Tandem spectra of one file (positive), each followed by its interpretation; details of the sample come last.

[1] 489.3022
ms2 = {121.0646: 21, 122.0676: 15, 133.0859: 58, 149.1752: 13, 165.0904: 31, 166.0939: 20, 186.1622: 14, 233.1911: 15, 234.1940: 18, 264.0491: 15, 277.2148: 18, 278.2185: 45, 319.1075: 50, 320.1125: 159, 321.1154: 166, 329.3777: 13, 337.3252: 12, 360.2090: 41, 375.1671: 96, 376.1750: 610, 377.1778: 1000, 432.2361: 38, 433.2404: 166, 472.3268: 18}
Neutral losses: C4H8 to 433.2404. Small ions: 133.0859 C6H13O3+. tR 363 s.

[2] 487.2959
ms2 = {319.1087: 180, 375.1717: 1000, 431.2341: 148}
Tentatively CC(C)(C)c1cc2c(c(C(C)(C)C)c1)OP(=O)(O)Oc1c(cc(C(C)(C)C)cc1C(C)(C)C)C2 (C29H43O4P, [M+H]+). tR 368 s.
Structure candidates for C29H43O4P [M+H]+, most likely first: 53% CC(C)(C)c1cc2c(c(C(C)(C)C)c1)OP(=O)(O)Oc1c(cc(C(C)(C)C)cc1C(C)(C)C)C2 | 4% CC(C)(C)c1ccc2c(C(C)(C)C)c1Cc1c(C(C)(C)C)ccc(c1C(C)(C)C)OP(=O)(O)O2 | 4% COP1(=O)Oc2c(cc(C(C)(C)C)cc2C(C)(C)C)-c2cc(C(C)(C)C)cc(C(C)(C)C)c2O1 | 4% CC(C)(C)c1cc2c(c(C(C)(C)C)c1)Cc1c(cc(C(C)(C)C)cc1C(C)(C)C)OP(=O)(O)O2 | 35% something else
Peak formulas, by exact mass: 431.2341: C25H36O4P+ (loss of C4H8) | 375.1717: C21H28O4P+ | 319.1087: C17H20O4P+

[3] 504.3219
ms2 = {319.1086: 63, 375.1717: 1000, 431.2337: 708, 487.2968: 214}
Tentative composition C29H47NO4P+. tR 349 s.
Structure candidates for C29H43O4P [M+NH4]+, most likely first: 47% CC(C)(C)c1cc2c(c(C(C)(C)C)c1)OP(=O)(O)Oc1c(cc(C(C)(C)C)cc1C(C)(C)C)C2 | 53% something else
Peak formulas, by exact mass: 487.2968: C29H44O4P+ (loss of NH3) | 431.2337: C25H36O4P+ (loss of C4H11N) | 375.1717: C21H28O4P+ | 319.1086: C17H20O4P+

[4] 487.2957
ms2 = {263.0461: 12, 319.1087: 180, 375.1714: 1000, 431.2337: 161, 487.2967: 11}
Tentatively CC(C)(C)c1cc2c(c(C(C)(C)C)c1)OP(=O)(O)Oc1c(cc(C(C)(C)C)cc1C(C)(C)C)C2 (C29H43O4P, [M+H]+). tR 359 s.
Structure candidates for C29H43O4P [M+H]+, most likely first: 54% CC(C)(C)c1cc2c(c(C(C)(C)C)c1)OP(=O)(O)Oc1c(cc(C(C)(C)C)cc1C(C)(C)C)C2 | 4% CC(C)(C)c1ccc2c(C(C)(C)C)c1Cc1c(C(C)(C)C)ccc(c1C(C)(C)C)OP(=O)(O)O2 | 4% COP1(=O)Oc2c(cc(C(C)(C)C)cc2C(C)(C)C)-c2cc(C(C)(C)C)cc(C(C)(C)C)c2O1 | 4% CC(C)(C)c1cc2c(c(C(C)(C)C)c1)Cc1c(cc(C(C)(C)C)cc1C(C)(C)C)OP(=O)(O)O2 | 34% something else
Peak formulas, by exact mass: 487.2967: precursor | 431.2337: C25H36O4P+ (loss of C4H8) | 375.1714: C21H28O4P+ | 319.1087: C17H20O4P+

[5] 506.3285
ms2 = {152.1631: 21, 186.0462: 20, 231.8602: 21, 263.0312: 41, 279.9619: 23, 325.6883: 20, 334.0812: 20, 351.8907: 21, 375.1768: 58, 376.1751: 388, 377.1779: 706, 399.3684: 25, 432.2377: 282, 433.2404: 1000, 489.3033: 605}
Ranked ion formulas (unconfirmed): C23H49NNaO9+, score 0.17. Neutral losses: NH3 to 489.3033. tR 354 s.

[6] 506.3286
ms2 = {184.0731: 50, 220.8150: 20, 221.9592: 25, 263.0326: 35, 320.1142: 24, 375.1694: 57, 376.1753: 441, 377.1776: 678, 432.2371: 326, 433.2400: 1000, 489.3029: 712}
Ranked ion formulas (unconfirmed): C29H48NO4S+, score 0.55; C23H49NNaO9+, score 0.45. Under C29H48NO4S+: main product ions: 489.3029 C29H45O4S+, 433.2400 C25H37O4S+, 377.1776 C21H29O4S+. Neutral losses: NH3 to 489.3029. tR 363 s.

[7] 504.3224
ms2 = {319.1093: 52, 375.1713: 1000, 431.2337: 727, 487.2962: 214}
Tentative composition C29H47NO4P+. tR 368 s.
Structure candidates for C29H43O4P [M+NH4]+, most likely first: 47% CC(C)(C)c1cc2c(c(C(C)(C)C)c1)OP(=O)(O)Oc1c(cc(C(C)(C)C)cc1C(C)(C)C)C2 | 53% something else
Peak formulas, by exact mass: 487.2962: C29H44O4P+ (loss of NH3) | 431.2337: C25H36O4P+ (loss of C4H11N) | 375.1713: C21H28O4P+ | 319.1093: C17H20O4P+

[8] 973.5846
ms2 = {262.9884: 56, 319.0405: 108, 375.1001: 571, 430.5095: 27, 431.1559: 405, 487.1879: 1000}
Tentative composition C58H87O8P2+. This scan alone may not settle the call. tR 357 s.

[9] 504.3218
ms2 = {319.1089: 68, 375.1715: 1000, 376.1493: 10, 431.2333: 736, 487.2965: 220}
Tentative composition C29H47NO4P+. tR 358 s.
Structure candidates for C29H43O4P [M+NH4]+, most likely first: 47% CC(C)(C)c1cc2c(c(C(C)(C)C)c1)OP(=O)(O)Oc1c(cc(C(C)(C)C)cc1C(C)(C)C)C2 | 53% something else
Peak formulas, by exact mass: 487.2965: C29H44O4P+ (loss of NH3) | 431.2333: C25H36O4P+ (loss of C4H11N) | 375.1715: C21H28O4P+ | 319.1089: C17H20O4P+

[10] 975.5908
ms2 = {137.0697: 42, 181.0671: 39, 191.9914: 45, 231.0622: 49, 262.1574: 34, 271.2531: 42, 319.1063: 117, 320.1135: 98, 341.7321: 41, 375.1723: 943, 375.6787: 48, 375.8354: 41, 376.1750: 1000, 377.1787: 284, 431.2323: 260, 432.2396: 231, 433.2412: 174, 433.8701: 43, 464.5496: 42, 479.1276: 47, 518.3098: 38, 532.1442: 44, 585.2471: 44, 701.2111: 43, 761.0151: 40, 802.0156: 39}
Tentative composition C58H87O8P2+. The selected precursor is its M+2 isotope peak. tR 357 s.

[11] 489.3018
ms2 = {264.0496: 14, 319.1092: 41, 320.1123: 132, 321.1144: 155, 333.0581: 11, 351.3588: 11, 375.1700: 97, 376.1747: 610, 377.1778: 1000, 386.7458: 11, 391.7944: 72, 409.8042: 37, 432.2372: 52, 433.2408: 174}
Tentative composition C29H44O4P+. The selected precursor is its M+2 isotope peak. tR 344 s.

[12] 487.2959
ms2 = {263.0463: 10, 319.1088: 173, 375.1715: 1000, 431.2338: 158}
Tentatively CC(C)(C)c1cc2c(c(C(C)(C)C)c1)OP(=O)(O)Oc1c(cc(C(C)(C)C)cc1C(C)(C)C)C2 (C29H43O4P, [M+H]+). tR 340 s.
Structure candidates for C29H43O4P [M+H]+, most likely first: 54% CC(C)(C)c1cc2c(c(C(C)(C)C)c1)OP(=O)(O)Oc1c(cc(C(C)(C)C)cc1C(C)(C)C)C2 | 4% CC(C)(C)c1ccc2c(C(C)(C)C)c1Cc1c(C(C)(C)C)ccc(c1C(C)(C)C)OP(=O)(O)O2 | 4% COP1(=O)Oc2c(cc(C(C)(C)C)cc2C(C)(C)C)-c2cc(C(C)(C)C)cc(C(C)(C)C)c2O1 | 4% CC(C)(C)c1cc2c(c(C(C)(C)C)c1)Cc1c(cc(C(C)(C)C)cc1C(C)(C)C)OP(=O)(O)O2 | 34% something else
Peak formulas, by exact mass: 431.2338: C25H36O4P+ (loss of C4H8) | 375.1715: C21H28O4P+ | 319.1088: C17H20O4P+

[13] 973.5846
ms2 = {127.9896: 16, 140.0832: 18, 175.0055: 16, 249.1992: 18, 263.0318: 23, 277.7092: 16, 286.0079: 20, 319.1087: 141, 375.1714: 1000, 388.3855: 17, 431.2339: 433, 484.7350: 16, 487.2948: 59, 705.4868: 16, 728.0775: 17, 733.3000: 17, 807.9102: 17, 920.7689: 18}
Tentative composition C58H87O8P2+. tR 356 s.
Structure candidates for C29H43O4P [2M+H]+, most likely first: 30% CC(C)(C)c1cc2c(c(C(C)(C)C)c1)OP(=O)(O)Oc1c(cc(C(C)(C)C)cc1C(C)(C)C)C2 | 70% something else
Peak formulas, by exact mass: 431.2339: C25H36O4P+ | 375.1714: C21H28O4P+ | 319.1087: C17H20O4P+

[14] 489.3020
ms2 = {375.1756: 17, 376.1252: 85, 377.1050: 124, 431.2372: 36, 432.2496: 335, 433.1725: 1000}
Tentative composition C29H44O4P+. The selected precursor is its M+2 isotope peak. tR 355 s.

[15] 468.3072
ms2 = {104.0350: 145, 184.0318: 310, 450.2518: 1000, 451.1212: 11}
Composition C22H47NO7P+; not identified further. This scan alone may not settle the call. Much of the strong signal is not assigned to this ion. tR 370 s.

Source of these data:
Sample origin: Homo sapiens
Acquired on: LTQ Velos ETD
Study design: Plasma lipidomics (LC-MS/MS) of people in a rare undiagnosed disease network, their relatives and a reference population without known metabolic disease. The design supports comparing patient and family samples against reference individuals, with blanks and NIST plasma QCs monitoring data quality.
Method: LC-MS/MS lipidomics positive mode
Material: blood plasma
Clinical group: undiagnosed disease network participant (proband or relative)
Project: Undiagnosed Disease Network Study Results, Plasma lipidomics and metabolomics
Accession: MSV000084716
